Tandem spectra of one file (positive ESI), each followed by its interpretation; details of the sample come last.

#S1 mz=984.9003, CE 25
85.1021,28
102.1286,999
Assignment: Best ion formula, uncertain: C63H118NO6+. Observed at 1012 s.

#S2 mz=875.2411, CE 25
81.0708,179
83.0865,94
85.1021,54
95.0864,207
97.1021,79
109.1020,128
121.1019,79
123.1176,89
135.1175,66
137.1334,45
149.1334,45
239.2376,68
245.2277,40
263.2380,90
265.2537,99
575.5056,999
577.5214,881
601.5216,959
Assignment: Fragments with one fitting formula: 135.1175 C10H15+, 123.1176 C9H15+, 121.1019 C9H13+, 109.1020 C8H13+, 97.1021 C7H13+, 95.0864 C7H11+, 85.1021 C6H13+, 83.0865 C6H11+, 81.0708 C6H9+. No formula scored well. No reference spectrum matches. Observed at 1009 s.

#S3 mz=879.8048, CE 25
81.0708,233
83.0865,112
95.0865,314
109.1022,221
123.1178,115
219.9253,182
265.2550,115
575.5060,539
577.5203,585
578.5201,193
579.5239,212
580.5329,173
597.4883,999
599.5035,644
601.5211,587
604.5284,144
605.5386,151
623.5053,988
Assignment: Fragments with one fitting formula: 123.1178 C9H15+, 109.1022 C8H13+, 95.0865 C7H11+, 83.0865 C6H11+, 81.0708 C6H9+. No formula scored well. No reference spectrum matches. The spectrum may be mixed. Observed at 1008 s.

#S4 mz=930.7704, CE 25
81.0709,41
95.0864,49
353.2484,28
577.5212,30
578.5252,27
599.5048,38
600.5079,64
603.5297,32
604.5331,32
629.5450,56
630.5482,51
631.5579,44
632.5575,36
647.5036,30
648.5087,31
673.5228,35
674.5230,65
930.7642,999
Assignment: Fragments with one fitting formula: 95.0864 C7H11+, 81.0709 C6H9+. No formula scored well. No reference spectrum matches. The spectrum may be mixed. Observed at 1010 s.

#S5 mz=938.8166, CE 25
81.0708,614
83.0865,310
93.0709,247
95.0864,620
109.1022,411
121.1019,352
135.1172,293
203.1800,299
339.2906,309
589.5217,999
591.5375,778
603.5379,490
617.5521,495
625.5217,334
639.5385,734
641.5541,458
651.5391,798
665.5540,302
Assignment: Best ion formula, uncertain: C58H109NNaO6+. This ion alone may not settle the call. Observed at 1010 s.
Fragment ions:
- 81.0708 C6H9+
- 83.0865 C6H11+
- 93.0709 C7H9+
- 95.0864 C7H11+
- 109.1022 C8H13+
- 121.1019 C9H13+
- 135.1172 C10H15+
- 339.2906 C19H40NaO3+
- 617.5521 C38H74NaO4+
- 625.5217 C39H70NaO4+
- 639.5385 C40H72NaO4+
- 651.5391 C41H72NaO4+
- 665.5540 C42H74NaO4+

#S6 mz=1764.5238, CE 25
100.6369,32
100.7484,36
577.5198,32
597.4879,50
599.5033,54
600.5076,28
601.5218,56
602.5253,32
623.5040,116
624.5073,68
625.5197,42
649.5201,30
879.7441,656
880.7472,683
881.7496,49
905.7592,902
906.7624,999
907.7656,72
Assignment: Best ion formula, uncertain: C112H204NaO12+. This ion alone may not settle the call. Some main peaks are unassigned, so the spectrum may be mixed. Observed at 1011 s.

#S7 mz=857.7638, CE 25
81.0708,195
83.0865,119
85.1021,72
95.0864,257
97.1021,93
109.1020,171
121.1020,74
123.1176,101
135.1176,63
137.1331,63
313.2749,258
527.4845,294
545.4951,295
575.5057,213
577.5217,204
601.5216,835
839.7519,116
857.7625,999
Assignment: Best ion formula, uncertain: C55H101O6+. Observed at 1010 s.

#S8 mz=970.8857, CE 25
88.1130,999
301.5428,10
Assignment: Best ion formula, uncertain: C62H116NO6+. A better scan would help confirm this. Observed at 1012 s.

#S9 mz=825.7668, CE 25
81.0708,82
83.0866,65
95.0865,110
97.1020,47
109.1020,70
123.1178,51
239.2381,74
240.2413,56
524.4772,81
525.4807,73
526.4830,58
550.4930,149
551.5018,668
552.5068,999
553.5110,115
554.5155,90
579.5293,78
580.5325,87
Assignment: Fragments with one fitting formula: 123.1178 C9H15+, 109.1020 C8H13+, 95.0865 C7H11+, 83.0866 C6H11+, 81.0708 C6H9+. No formula scored well. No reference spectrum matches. Observed at 1009 s.

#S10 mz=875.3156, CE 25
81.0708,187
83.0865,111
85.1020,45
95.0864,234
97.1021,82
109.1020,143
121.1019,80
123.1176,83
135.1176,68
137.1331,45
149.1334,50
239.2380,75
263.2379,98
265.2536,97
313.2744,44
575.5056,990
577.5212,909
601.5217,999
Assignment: Fragments with one fitting formula: 149.1334 C11H17+, 135.1176 C10H15+, 123.1176 C9H15+, 121.1019 C9H13+, 109.1020 C8H13+, 97.1021 C7H13+, 95.0864 C7H11+, 83.0865 C6H11+, 81.0708 C6H9+. No formula scored well. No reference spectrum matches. Observed at 1010 s.

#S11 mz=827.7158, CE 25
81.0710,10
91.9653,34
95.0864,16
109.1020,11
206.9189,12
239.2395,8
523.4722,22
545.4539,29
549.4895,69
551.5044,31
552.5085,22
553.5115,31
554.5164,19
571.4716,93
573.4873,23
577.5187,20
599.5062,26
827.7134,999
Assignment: Best ion formula, uncertain: C51H96NaO6+. Observed at 1007 s.

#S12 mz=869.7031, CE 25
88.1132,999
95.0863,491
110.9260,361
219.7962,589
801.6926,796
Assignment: Ion formula C53H98KO6+; adduct and structure open. This ion alone may not settle the call. Observed at 1012 s.

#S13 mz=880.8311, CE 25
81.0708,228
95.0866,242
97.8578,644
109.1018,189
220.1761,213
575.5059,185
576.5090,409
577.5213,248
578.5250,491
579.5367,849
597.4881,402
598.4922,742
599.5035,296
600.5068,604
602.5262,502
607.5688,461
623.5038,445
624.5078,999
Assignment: Best ion formula, uncertain: C55H108NO6+. The selected precursor is its M+2 isotope peak. The spectrum may be mixed. Observed at 1012 s.

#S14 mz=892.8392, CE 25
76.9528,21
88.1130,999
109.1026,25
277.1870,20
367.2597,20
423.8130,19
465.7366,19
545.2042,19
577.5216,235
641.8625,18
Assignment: Best ion formula, uncertain: C56H110NO6+. Likely class: Glycerolipids. Observed at 1008 s.

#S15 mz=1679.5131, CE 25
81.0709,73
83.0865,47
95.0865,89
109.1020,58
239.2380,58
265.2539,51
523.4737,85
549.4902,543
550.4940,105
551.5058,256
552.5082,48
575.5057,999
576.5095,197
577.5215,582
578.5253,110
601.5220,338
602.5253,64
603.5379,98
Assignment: Ion formula C106H200NO12+; adduct and structure open. This ion alone may not settle the call. Some main peaks are unassigned, so the spectrum may be mixed. Observed at 1008 s.

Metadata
Source: Mus musculus
Instrument: Thermo Q Exactive Plus Orbitrap
Sample: genotype: wild type; material: liver; method: positive mode, reversed phase C18; time: 16 weeks; treatment: high-fat diet; chromatography: Reversed phase; ACQUITY UPLC CSH C18 (100 x 2.1mm,1.7um)
Data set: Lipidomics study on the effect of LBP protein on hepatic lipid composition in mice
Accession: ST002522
